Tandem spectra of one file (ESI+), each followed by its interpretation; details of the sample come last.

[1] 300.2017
89.0598 999 C4H9O2+ (piece *CCOCCO)
133.0862 505 C6H13O3+ (piece *CCOCCOCCO)
283.1744 433
177.1124 175
186.9119 109
81.0701 107 C6H9+
69.0703 92 C5H9+
71.0858 86 C5H11+
297.1417 80
125.0601 77 C7H9O2+
Interpretation: [M+NH4]+ of C12H26O7, probably Hexaethylene glycol, OCCOCCOCCOCCOCCOCCO. Likely class: Organooxygen compounds. Estimated probability 0.76. tR 435 s.
Possible structures for C12H26O7 [M+NH4]+ (probability): Hexaethylene glycol, OCCOCCOCCOCCOCCOCCO 0.76; other 0.24

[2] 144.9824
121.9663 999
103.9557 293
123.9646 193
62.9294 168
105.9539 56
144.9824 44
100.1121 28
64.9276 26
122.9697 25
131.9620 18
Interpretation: Likely inorganic or metal-containing ion. Estimated probability 0.80. tR 447 s.

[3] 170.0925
124.0873 999 C6H10N3+ loss of CH2O2
111.0918 791 C6H11N2+ loss of CHNO2
83.0605 779 C4H7N2+ loss of C3H5NO2
100.1122 668
59.0609 641 C2H7N2+
89.0710 269 C3H9N2O+ loss of C4H3NO
154.1340 264
113.1075 228
56.0500 217 C3H6N+
152.1183 216
Interpretation: Likely formula C7H11N3O2 ([M+H]+, ion C7H12N3O2+). Estimated probability 0.79. tR 474 s.
Possible structures (probability): 1-Methyl-L-histidine, Cn1cnc(CC(N)C(=O)O)c1 as [M+H]+ 0.06; 3-methylhistidine, C[n+]1c[nH]cc1CC(N)C(=O)O as [M+H]+ 0.06; 2-(1H-imidazol-5-ylmethylamino)propanoic acid, CC(NCc1cnc[nH]1)C(=O)O as [M+H]+ 0.04; other 0.84

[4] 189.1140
149.0824 999 C7H9N4+ loss of C3H4
148.0873 432 C8H10N3+ loss of C2H3N
67.0294 354 C3H3N2+
148.9963 238
110.0715 197 C5H8N3+ loss of C5H5N
167.0069 189
107.0606 154 C6H7N2+ loss of C4H6N2
151.0982 140 C7H11N4+ loss of C3H2
124.0873 128 C6H10N3+ loss of C4H3N
108.9046 125
Interpretation: Best ion formula, uncertain: C10H13N4+. A better scan would help confirm this. Estimated probability 0.87. tR 430 s.

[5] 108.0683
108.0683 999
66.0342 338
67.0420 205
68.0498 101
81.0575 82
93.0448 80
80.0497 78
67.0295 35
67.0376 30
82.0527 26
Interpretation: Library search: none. No confident formula. Mass differences fit HCN to 81.0575. Low-mass fragments fit 93.0448 C5H5N2+, 80.0497 C5H6N+, 68.0498 C4H6N+, 67.0295 C3H3N2+, 66.0342 C4H4N+. tR 436 s.

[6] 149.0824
67.0295 999 C3H3N2+ loss of C4H6N2
149.0825 353 C7H9N4+ (precursor)
107.0605 194 C6H7N2+ loss of CH2N2
108.0683 187 C6H8N2+•
122.0716 174 C6H8N3+ loss of HCN
109.0762 160 C6H9N2+ loss of CN2
108.0558 104 C5H6N3+ loss of C2H3N
66.0343 80 C4H4N+ loss of C3H5N3
110.0840 63
109.0637 62
Interpretation: Likely formula C7H8N4 ([M+H]+, ion C7H9N4+). Estimated probability 0.79. tR 427 s.
Possible structures for C7H8N4 [M+H]+ (probability): (4,6-Dimethylpyrimidin-2-yl)cyanamide, Cc1cc(C)nc(NC#N)n1 0.09; (2,6-dimethylpyrimidin-4-yl)cyanamide, Cc1cc(NC#N)nc(C)n1 0.09; 5,7-dimethyl-[1,2,4]triazolo[1,5-a]pyrimidine, Cc1cc(C)n2ncnc2n1 0.06; other 0.76

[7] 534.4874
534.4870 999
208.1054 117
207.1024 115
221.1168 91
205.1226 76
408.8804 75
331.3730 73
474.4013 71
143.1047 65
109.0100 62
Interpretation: The ion is C32H65NNaO3+. This ion alone may not settle the call. tR 451 s.

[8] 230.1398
230.1402 999 C12H16N5+ (precursor)
148.0871 142 C8H10N3+ loss of C4H6N2
189.1138 107 C10H13N4+ loss of C2H3N
147.0668 104 C7H7N4+ loss of C5H9N
188.1061 91 C10H12N4+•
149.0824 71 C7H9N4+ loss of C5H7N
195.1384 68
187.0984 56 C10H11N4+ loss of C2H5N
184.8892 50
106.0402 48 C5H4N3+
Interpretation: Best ion formula, uncertain: C12H16N5+. A better scan would help confirm this. Estimated probability 0.69. tR 435 s.

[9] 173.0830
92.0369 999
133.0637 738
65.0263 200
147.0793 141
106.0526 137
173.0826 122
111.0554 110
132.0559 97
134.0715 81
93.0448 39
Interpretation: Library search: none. No confident formula. Low-mass fragments fit 132.0559 C7H6N3+. tR 447 s.

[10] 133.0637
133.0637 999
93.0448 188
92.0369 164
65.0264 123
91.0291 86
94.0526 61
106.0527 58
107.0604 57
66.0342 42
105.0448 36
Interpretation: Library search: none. No confident formula. Mass differences fit HCN to 106.0527. Low-mass fragments fit 105.0448 C6H5N2+, 93.0448 C5H5N2+, 91.0291 C5H3N2+, 66.0342 C4H4N+. tR 466 s.

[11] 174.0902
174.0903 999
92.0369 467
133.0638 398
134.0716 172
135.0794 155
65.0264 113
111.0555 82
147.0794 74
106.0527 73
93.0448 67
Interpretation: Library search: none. No confident formula. Mass differences fit HCN to 147.0794. Low-mass fragments fit 134.0716 C7H8N3+. tR 437 s.

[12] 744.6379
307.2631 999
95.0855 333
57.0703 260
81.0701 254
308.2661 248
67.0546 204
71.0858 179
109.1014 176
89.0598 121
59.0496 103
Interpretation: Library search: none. No confident formula. Low-mass fragments fit 109.1014 C8H13+, 95.0855 C7H11+, 89.0598 C4H9O2+, 81.0701 C6H9+, 71.0858 C5H11+, 67.0546 C5H7+, 59.0496 C3H7O+, 57.0703 C4H9+. tR 443 s.

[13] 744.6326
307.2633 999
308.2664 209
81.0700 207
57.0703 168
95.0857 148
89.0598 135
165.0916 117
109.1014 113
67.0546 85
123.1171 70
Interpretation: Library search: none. Ranked ion formulas (unconfirmed): C47H86NO3S+ (score 0.65, explains 66%). Assuming C47H86NO3S+: assigned ions: 307.2633 C20H35O2+, 165.0916 C10H13O2+, 123.1171 C9H15+, 109.1014 C8H13+, 95.0857 C7H11+, 81.0700 C6H9+, 67.0546 C5H7+, 57.0703 C4H9+. tR 465 s.

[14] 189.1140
149.0824 999 C7H9N4+ loss of C3H4
67.0294 745 C3H3N2+
148.0872 645 C8H10N3+ loss of C2H3N
107.0605 584 C6H7N2+ loss of C4H6N2
189.1140 214 C10H13N4+ (precursor)
66.0342 109 C4H4N+
80.0497 106 C5H6N+
124.0872 95 C6H10N3+ loss of C4H3N
147.0668 85 C7H7N4+ loss of C3H6
108.0558 79 C5H6N3+ loss of C5H7N
Interpretation: Best ion formula, uncertain: C10H13N4+. A better scan would help confirm this. Estimated probability 0.77. tR 463 s.

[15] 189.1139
149.0824 999 C7H9N4+ loss of C3H4
148.0872 784 C8H10N3+ loss of C2H3N
67.0295 703 C3H3N2+
107.0605 681 C6H7N2+ loss of C4H6N2
189.1141 288 C10H13N4+ (precursor)
66.0342 171 C4H4N+
80.0497 134 C5H6N+
106.0527 108 C6H6N2+•
108.0557 101 C5H6N3+ loss of C5H7N
147.0794 86
Interpretation: Best ion formula, uncertain: C10H13N4+. Estimated probability 0.69. tR 453 s.

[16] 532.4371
207.1019 999 C12H15O3+
473.3983 384 C31H53O3+ loss of C2H5NO
431.3879 305 C29H51O2+
57.0704 300 C4H9+
205.1226 273 C13H17O2+
221.1177 250 C13H17O3+
83.0856 236 C6H11+
85.1013 227 C6H13+
249.1123 224 C14H17O4+
71.0858 222 C5H11+
Interpretation: [M+NH4]+ of C33H54O4; a weak lead is CC(=O)Oc1c(C)c(C)c(OC(C)=O)c(CC=C(C)CCCC(C)CCCC(C)CCCC(C)C)c1C or something close to it. Estimated probability 0.55. tR 452 s.
Possible structures for C33H54O4 [M+NH4]+ (probability): CC(=O)Oc1c(C)c(C)c(OC(C)=O)c(CC=C(C)CCCC(C)CCCC(C)CCCC(C)C)c1C 0.55; CCCCCCCCCCCCCCCCC(C)=CCc1c(C)c(OC(C)=O)c(C)c(C)c1OC(C)=O 0.08; other 0.37

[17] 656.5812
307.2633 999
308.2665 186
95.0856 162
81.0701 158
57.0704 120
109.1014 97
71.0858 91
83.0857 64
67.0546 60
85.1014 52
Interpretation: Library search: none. Ranked ion formulas (unconfirmed): C39H78NO6+ (score 0.48, explains 87%). Low-mass fragments fit 109.1014 C8H13+, 95.0856 C7H11+, 85.1014 C6H13+, 83.0857 C6H11+, 81.0701 C6H9+, 71.0858 C5H11+, 67.0546 C5H7+, 57.0704 C4H9+. tR 458 s.

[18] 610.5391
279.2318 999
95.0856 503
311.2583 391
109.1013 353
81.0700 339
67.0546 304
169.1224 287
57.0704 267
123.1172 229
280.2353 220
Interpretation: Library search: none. Ranked ion formulas (unconfirmed): C37H72NO5+ (score 0.46, explains 95%). Low-mass fragments fit 169.1224 C10H17O2+, 123.1172 C9H15+, 109.1013 C8H13+, 95.0856 C7H11+, 81.0700 C6H9+, 67.0546 C5H7+, 57.0704 C4H9+. tR 452 s.

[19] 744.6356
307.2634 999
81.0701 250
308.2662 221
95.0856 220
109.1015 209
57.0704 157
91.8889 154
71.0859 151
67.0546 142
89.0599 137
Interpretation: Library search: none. Ranked ion formulas (unconfirmed): C43H86NO8+ (score 0.57, explains 60%). The first would be C43H85NO8 as [M+H]+. Assuming C43H86NO8+: fragments: 307.2634 C20H35O2+, 109.1015 C8H13+, 95.0856 C7H11+, 81.0701 C6H9+, 71.0859 C5H11+, 67.0546 C5H7+, 57.0704 C4H9+. tR 432 s.

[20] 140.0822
98.0713 999 C4H8N3+ loss of C2H2O
122.0715 488 C6H8N3+ loss of H2O
140.0822 333 C6H10N3O+ (precursor)
95.0604 176 C5H7N2+ loss of CH3NO
99.0553 136 C4H7N2O+ loss of C2H3N
58.0292 109 C2H4NO+ loss of C4H6N2
97.0761 95 C5H9N2+ loss of HNCO
71.0607 88 C3H7N2+ loss of C3H3NO
56.0500 75 C3H6N+ loss of C3H4N2O
100.0505 74 C3H6N3O+ loss of C3H4
Interpretation: Likely formula C6H9N3O ([M+H]+, ion C6H10N3O+). Estimated probability 0.85. tR 461 s.

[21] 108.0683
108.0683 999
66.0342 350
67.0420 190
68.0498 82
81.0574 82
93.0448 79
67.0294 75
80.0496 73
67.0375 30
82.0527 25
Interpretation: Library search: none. No confident formula. Mass differences fit HCN to 81.0574. Low-mass fragments fit 93.0448 C5H5N2+, 80.0496 C5H6N+, 68.0498 C4H6N+, 67.0294 C3H3N2+, 66.0342 C4H4N+. tR 465 s.

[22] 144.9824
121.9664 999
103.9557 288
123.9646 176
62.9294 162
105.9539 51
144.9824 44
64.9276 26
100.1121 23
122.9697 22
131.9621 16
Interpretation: Likely inorganic or metal-containing ion. Estimated probability 0.80. tR 437 s.

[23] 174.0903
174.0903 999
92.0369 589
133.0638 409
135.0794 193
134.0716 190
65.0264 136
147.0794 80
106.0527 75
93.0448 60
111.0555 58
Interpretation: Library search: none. No confident formula. Mass differences fit HCN to 147.0794. Low-mass fragments fit 134.0716 C7H8N3+. tR 458 s.

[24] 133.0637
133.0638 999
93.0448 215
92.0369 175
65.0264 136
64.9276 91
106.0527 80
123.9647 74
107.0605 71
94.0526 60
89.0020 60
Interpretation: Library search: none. No confident formula. Mass differences fit HCN to 106.0527. Low-mass fragments fit 93.0448 C5H5N2+. tR 434 s.

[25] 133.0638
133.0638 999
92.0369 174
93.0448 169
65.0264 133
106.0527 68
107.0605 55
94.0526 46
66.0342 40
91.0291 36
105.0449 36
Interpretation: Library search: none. No confident formula. Mass differences fit HCN to 106.0527. Low-mass fragments fit 105.0449 C6H5N2+, 93.0448 C5H5N2+, 91.0291 C5H3N2+, 66.0342 C4H4N+. tR 456 s.

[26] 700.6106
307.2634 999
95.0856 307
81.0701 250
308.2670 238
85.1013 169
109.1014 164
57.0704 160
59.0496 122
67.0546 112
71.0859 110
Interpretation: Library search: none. Ranked ion formulas (unconfirmed): C41H82NO7+ (score 0.23, explains 72%). Low-mass fragments fit 109.1014 C8H13+, 95.0856 C7H11+, 85.1013 C6H13+, 81.0701 C6H9+, 71.0859 C5H11+, 67.0546 C5H7+, 59.0496 C3H7O+, 57.0704 C4H9+. tR 440 s.

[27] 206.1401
137.0826 999 C6H9N4+ loss of C4H7N
206.1403 602 C10H16N5+ (precursor)
179.0930 525
165.1137 488 C8H13N4+ loss of C2H3N
164.0935 444 C7H10N5+ loss of C3H6
122.0715 370 C6H8N3+ loss of C4H8N2
163.0981 357 C8H11N4+ loss of C2H5N
112.0871 337 C5H10N3+ loss of C5H6N2
148.0873 315 C8H10N3+ loss of C2H6N2
161.0823 308 C8H9N4+ loss of C2H7N
Interpretation: Best ion formula, uncertain: C10H16N5+. Estimated probability 0.68. tR 458 s.

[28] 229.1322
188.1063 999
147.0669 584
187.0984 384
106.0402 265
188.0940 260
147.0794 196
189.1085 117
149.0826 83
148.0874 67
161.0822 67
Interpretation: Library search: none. No confident formula. Low-mass fragments fit 161.0822 C8H9N4+. tR 469 s.

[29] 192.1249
149.0824 999 C7H9N4+ loss of C2H5N
192.1248 701 C9H14N5+ (precursor)
151.0981 508 C7H11N4+ loss of C2H3N
110.0714 393 C5H8N3+ loss of C4H6N2
109.0763 345 C6H9N2+ loss of C3H5N3
175.0983 319 C9H11N4+ loss of NH3
136.0872 315 C7H10N3+ loss of C2H4N2
134.0717 293 C7H8N3+ loss of C2H6N2
150.1028 289 C8H12N3+ loss of CH2N2
150.0856 287
Interpretation: Best ion formula, uncertain: C9H14N5+. Estimated probability 0.88. tR 455 s.

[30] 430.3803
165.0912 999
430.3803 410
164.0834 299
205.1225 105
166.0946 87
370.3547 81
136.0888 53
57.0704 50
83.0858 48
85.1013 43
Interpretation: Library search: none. No confident formula. Low-mass fragments fit 165.0912 C10H13O2+, 57.0704 C4H9+. tR 466 s.

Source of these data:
Mass spectrometer: Q Exactive
Study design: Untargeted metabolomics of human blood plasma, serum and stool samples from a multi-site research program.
Run type: blank
Data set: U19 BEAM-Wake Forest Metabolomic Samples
